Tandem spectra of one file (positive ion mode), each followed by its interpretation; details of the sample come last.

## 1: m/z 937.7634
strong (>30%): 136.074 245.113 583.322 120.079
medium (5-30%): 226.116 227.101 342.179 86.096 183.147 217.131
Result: By mass alone: 86.096 C5H12N+. Commonly read as 86.096 (leucine or isoleucine immonium), though other structures fit. No confident formula. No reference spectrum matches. Elutes at 306 s.

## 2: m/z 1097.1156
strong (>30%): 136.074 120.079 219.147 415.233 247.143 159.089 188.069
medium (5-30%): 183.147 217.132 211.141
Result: No confident formula. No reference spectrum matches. Elutes at 308 s.

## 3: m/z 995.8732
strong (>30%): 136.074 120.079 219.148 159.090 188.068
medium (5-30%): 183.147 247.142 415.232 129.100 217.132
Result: No confident formula. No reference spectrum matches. Elutes at 308 s.

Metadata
Source given for the study: food metagenome
MS platform: maXis
Sample: method: C18 reverse phase UHPLC, maXis Impact HD, ESI positive, LC-MS/MS; extract: ethanol-water (19:1); material: Parmiggiano Reggiano DOP
Data set: GFOP - Food - Italy - Italy plate1
